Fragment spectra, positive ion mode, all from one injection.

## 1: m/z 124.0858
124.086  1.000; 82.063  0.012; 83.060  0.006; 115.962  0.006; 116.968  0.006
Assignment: Composition C6H10N3+; not identified further. This scan alone may not settle the call. Retention 714 s.

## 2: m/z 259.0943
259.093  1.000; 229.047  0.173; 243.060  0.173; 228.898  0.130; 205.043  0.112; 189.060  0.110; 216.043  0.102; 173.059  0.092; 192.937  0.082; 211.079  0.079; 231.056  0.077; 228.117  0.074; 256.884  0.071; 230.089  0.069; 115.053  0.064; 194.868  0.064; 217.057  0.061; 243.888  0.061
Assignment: Ion formula probably C13H16NaO4+. Retention 717 s.

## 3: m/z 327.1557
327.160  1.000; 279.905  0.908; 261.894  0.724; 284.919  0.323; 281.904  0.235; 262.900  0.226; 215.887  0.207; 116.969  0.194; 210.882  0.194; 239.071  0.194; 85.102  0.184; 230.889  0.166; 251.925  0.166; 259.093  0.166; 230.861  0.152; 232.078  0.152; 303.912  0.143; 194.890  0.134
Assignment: Ion formula probably C20H23O4+. This scan alone may not settle the call. Much of the strong signal is not assigned to this ion. Retention 721 s.

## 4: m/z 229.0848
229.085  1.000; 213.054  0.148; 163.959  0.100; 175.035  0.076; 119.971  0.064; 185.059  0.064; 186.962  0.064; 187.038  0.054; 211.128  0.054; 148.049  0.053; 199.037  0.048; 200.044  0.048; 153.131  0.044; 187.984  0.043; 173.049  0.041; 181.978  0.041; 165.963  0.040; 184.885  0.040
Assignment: Composition C14H13O3+; not identified further. This scan alone may not settle the call. Retention 723 s.

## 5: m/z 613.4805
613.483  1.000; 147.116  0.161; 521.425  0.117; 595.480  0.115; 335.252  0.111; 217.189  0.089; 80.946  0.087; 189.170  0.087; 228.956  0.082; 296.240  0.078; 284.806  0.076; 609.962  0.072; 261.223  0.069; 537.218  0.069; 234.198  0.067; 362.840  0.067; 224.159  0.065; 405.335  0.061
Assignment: Composition C39H65O5+; not identified further. This scan alone may not settle the call. Retention 725 s.

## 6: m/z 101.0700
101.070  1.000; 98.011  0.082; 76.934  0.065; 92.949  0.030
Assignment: Ion formula probably C4H9N2O+. This scan alone may not settle the call. Retention 727 s.

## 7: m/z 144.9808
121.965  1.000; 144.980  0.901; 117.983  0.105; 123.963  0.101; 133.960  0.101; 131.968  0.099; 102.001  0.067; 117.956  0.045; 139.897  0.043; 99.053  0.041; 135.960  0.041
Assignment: Likely inorganic or metal-containing ion. Confidence 0.80. Retention 740 s.

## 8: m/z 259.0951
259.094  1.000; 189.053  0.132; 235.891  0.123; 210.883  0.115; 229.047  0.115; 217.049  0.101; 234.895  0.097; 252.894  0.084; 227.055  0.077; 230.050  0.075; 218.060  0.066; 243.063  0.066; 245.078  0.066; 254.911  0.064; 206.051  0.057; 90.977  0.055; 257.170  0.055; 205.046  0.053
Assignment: Ion formula probably C15H15O4+. Retention 742 s.

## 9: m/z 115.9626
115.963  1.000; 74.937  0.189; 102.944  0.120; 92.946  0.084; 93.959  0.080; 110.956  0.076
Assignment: Likely inorganic or metal-containing ion. This scan alone may not settle the call. Confidence 0.76. Retention 743 s.

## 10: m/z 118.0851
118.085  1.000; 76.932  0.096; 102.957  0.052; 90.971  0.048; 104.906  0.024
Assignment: Composition C5H12NO2+; not identified further. This scan alone may not settle the call. Retention 748 s.

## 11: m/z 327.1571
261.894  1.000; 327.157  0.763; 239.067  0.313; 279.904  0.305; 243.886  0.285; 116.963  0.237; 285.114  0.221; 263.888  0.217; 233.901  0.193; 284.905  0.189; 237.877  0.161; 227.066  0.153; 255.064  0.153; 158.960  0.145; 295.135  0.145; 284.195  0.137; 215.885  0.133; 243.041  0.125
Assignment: Ion formula probably C20H23O4+. This scan alone may not settle the call. Much of the strong signal is not assigned to this ion. Retention 758 s.

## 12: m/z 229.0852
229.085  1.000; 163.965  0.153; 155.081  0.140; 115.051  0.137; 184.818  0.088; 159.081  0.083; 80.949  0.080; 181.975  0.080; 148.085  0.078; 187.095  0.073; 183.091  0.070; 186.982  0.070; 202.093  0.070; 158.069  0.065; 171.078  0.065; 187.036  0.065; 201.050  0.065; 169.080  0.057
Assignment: Ion formula probably C14H13O3+. This scan alone may not settle the call. Retention 762 s.

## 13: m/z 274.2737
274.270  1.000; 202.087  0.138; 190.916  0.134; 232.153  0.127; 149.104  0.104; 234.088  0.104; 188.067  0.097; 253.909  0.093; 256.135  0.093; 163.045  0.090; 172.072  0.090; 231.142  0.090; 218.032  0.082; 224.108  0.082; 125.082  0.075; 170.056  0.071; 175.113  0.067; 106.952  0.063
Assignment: Ion formula probably C16H36NO2+. This scan alone may not settle the call. Retention 762 s.

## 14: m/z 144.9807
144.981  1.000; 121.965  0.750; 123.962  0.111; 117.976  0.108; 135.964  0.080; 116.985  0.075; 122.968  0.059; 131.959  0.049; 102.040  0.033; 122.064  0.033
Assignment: Likely inorganic or metal-containing ion. Confidence 0.80. Retention 770 s.

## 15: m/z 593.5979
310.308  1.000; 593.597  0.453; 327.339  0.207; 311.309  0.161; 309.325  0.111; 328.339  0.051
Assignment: Ion formula probably C38H77N2O2+. This spectrum alone may not be enough to confirm it. Confidence 0.73. Retention 776 s.
Annotated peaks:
  309.325 = C20H41N2+
  310.308 = C20H40NO+
  593.597 = C38H77N2O2+ (precursor)
Candidates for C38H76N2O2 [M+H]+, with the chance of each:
  CCCCCCCCCCCCCCCCCC(=O)NCCNC(=O)CCCCCCCCCCCCCCCCC 41%
  other 59%

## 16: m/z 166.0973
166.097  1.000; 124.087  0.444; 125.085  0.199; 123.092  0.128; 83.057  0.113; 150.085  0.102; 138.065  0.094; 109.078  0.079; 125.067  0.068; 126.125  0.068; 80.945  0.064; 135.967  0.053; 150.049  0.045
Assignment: Composition C8H12N3O+; not identified further. This scan alone may not settle the call. Retention 777 s.

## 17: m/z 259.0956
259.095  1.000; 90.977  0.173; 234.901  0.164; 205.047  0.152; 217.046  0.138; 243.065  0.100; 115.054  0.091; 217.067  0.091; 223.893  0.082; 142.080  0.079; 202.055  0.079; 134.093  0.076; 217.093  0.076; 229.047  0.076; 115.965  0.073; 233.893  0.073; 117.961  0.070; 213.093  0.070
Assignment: Ion formula probably C15H15O4+. Retention 778 s.

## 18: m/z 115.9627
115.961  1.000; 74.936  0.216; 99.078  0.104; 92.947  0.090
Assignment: Likely inorganic or metal-containing ion. Confidence 0.80. Retention 779 s.

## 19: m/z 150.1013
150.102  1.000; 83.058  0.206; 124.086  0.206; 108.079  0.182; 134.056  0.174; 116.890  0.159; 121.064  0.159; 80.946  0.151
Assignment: Ion formula probably C8H12N3+. This scan alone may not settle the call. Retention 780 s.

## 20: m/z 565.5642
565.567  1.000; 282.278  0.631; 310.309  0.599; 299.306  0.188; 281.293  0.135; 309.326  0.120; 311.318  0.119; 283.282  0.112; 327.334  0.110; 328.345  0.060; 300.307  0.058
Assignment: Likely N-[2-(hexadecanoylamino)ethyl]octadecanamide, CCCCCCCCCCCCCCCCCC(=O)NCCNC(=O)CCCCCCCCCCCCCCC or a close isomer (C36H72N2O2, [M+H]+). Confidence 0.72. Retention 781 s.
Annotated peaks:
  281.293 = C18H37N2+
  282.278 = C18H36NO+
  299.306 = C18H39N2O+
  309.326 = C20H41N2+
  310.309 = C20H40NO+
  327.334 = C20H43N2O+
  565.567 = C36H73N2O2+ (precursor)
Candidates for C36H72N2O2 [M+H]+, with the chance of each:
  N-[2-(hexadecanoylamino)ethyl]octadecanamide, CCCCCCCCCCCCCCCCCC(=O)NCCNC(=O)CCCCCCCCCCCCCCC 72%
  other 28%

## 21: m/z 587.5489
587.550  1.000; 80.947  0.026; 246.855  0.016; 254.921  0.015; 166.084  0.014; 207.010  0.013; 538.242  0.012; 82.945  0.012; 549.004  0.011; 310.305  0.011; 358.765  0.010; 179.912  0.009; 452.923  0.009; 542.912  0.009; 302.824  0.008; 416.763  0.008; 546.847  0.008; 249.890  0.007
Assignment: Composition C36H72N2NaO2+; not identified further. Another ion of the same compound would help confirm this. Retention 783 s.

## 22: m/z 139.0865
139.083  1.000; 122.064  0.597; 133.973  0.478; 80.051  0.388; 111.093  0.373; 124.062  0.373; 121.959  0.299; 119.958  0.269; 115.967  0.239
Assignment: Ion formula probably C7H11N2O+. Retention 793 s.

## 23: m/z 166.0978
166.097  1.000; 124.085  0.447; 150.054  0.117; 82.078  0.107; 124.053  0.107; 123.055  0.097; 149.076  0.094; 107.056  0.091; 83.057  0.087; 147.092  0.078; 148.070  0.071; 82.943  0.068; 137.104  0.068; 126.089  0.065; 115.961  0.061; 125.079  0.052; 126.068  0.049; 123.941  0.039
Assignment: Composition C8H12N3O+; not identified further. This scan alone may not settle the call. Retention 800 s.

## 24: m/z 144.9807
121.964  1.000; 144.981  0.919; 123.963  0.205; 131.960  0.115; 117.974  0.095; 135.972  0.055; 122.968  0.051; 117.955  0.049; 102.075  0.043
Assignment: Likely inorganic or metal-containing ion. Confidence 0.80. Retention 804 s.

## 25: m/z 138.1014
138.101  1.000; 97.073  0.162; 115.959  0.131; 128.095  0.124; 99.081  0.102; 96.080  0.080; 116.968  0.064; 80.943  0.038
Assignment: Ion formula probably C7H12N3+. This scan alone may not settle the call. Retention 811 s.

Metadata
Organism or sample type: Citrus sinensis
Acquired on: maXis 4G
Preparation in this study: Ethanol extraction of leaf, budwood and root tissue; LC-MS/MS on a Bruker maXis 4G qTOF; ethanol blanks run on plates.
This injection: material: Budwood; genotype: rootstock Swingle; disease rating: 3; strain: Valencia scion; setting: orchard grove; extract: ethanol
Dataset: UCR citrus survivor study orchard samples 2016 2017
